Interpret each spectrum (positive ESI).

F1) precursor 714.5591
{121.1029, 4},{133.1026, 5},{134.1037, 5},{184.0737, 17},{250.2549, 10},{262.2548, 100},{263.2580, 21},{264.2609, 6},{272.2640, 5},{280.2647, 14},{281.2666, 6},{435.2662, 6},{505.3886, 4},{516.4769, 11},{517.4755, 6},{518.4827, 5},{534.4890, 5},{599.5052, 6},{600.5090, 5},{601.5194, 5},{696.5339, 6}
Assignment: Ion C40H76NO9+, likely [M+H]+ of C40H75NO9; structure open. Class: Sphingolipids. Eluted at 844 s.
Fragment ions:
  m/z 121.1029 C9H13+
  m/z 133.1026 C10H13+
  m/z 184.0737 C12H10NO+
  m/z 250.2549 C17H32N+
  m/z 262.2548 C18H32N+
  m/z 280.2647 C18H34NO+
  m/z 516.4769 C34H62NO2+ loss of C6H14O7
  m/z 517.4755 C38H61+ loss of C2H15NO9
  m/z 534.4890 C34H64NO3+ loss of C6H12O6
  m/z 599.5052 C39H67O4+ loss of CH9NO5
  m/z 601.5194 C39H69O4+ loss of CH7NO5
  m/z 696.5339 C40H74NO8+ loss of H2O

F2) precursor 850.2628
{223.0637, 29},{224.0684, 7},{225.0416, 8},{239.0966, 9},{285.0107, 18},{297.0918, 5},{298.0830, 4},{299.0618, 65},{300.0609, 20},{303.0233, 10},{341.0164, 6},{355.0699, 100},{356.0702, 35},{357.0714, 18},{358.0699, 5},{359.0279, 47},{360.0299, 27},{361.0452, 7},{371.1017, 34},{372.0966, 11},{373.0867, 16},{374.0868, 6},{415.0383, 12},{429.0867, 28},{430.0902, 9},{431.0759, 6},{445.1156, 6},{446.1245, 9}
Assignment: Reads as siloxane background ion. Eluted at 973 s.

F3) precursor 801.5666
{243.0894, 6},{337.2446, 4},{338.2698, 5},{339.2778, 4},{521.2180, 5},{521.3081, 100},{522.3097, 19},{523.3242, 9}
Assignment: Best ion formula, uncertain: C49H78NaO7+. Another ion of the same compound would help confirm this. Eluted at 957 s.

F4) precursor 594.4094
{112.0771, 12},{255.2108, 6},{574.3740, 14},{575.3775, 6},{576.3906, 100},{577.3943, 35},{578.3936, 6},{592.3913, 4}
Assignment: Best ion formula, uncertain: C33H56NO8+. Class: Steroids and steroid derivatives. Eluted at 99 s.
Fragment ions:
  m/z 112.0771 C6H10NO+
  m/z 255.2108 C19H27+
  m/z 576.3906 C33H54NO7+ loss of H2O

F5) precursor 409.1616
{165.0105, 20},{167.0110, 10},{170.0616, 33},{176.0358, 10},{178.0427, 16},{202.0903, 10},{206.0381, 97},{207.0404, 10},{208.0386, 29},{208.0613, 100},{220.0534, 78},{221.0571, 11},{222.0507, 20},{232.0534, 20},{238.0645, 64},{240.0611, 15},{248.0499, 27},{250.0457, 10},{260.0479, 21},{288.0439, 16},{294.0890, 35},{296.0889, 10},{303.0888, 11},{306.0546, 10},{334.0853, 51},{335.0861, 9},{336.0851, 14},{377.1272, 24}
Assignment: Reads as metal adduct ion. Eluted at 218 s.

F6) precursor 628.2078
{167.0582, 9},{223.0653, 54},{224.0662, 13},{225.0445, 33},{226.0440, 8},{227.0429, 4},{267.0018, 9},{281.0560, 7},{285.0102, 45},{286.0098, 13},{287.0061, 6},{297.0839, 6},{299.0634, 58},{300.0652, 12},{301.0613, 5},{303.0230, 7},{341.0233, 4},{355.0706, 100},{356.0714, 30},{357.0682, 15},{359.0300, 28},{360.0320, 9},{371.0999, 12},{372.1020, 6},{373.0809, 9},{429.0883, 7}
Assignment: Reads as siloxane background ion. Eluted at 794 s.

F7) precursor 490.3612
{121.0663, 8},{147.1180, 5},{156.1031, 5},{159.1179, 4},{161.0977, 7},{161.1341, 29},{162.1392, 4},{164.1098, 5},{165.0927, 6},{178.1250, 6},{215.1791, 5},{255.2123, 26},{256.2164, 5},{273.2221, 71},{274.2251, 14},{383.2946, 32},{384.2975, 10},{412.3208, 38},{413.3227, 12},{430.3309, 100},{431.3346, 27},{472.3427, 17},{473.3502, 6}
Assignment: Best ion formula, uncertain: C30H49O5+. The selected precursor is its M+1 isotope peak. Eluted at 226 s.

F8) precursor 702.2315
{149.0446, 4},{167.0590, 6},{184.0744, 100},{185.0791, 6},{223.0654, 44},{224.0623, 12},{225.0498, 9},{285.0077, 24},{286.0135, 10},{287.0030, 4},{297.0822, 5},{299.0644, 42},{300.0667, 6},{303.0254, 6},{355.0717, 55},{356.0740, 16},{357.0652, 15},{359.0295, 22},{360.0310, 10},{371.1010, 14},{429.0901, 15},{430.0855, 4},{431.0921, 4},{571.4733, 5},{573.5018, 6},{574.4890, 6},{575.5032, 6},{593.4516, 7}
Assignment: Reads as siloxane background ion. Eluted at 865 s.

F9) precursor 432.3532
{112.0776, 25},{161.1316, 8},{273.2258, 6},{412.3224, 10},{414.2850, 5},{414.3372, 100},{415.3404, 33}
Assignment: [M+H]+ of C27H45NO3; a weak lead is CC1CNC2C(C)C3C(CC4C5CCC6CC(O)CCC6(C)C5CCC43C)OC2(O)C1 or something close to it. Class: Steroids and steroid derivatives. Eluted at 99 s.
Ranked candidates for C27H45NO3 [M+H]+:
  CC1CNC2C(C)C3C(CC4C5CCC6CC(O)CCC6(C)C5CCC43C)OC2(O)C1, p=19%
  CC1CNC2(CC1O)OC1CC3C4CCC5CC(O)CCC5(C)C4CCC3(C)C1C2C, p=6%
  Peimine, CC1CCC2N(C1)CC1C3CC4C(CC(O)C5CC(O)CCC54C)C3CCC1C2(C)O, p=3%
  something else, p=72%
Fragment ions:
  m/z 161.1316 C12H17+
  m/z 414.3372 C27H44NO2+ loss of H2O

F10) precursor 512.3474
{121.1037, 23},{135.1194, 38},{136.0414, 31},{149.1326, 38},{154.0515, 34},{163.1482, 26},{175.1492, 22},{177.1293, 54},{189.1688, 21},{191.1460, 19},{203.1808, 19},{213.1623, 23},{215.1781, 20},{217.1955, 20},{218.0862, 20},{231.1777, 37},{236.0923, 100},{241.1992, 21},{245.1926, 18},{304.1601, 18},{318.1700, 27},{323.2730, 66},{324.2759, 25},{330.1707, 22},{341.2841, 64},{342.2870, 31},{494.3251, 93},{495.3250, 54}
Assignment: Best ion formula, uncertain: C25H46N5O6+. The call may need more than this one scan. Eluted at 493 s.
Fragment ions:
  m/z 149.1326 C11H17+
  m/z 154.0515 C7H8NO3+
  m/z 163.1482 C12H19+
  m/z 175.1492 C13H19+
  m/z 177.1293 C12H17O+
  m/z 189.1688 C8H21N4O+
  m/z 203.1808 C15H23+
  m/z 213.1623 C16H21+
  m/z 215.1781 C16H23+
  m/z 217.1955 C16H25+
  m/z 218.0862 C6H12N5O4+
  m/z 245.1926 C17H25O+
  m/z 304.1601 C11H22N5O5+

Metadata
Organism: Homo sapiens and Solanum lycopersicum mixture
MS platform: maXis
Extract: 70/30 methanol/water, SPE Oasis HLB
Serum percent: 20
Material: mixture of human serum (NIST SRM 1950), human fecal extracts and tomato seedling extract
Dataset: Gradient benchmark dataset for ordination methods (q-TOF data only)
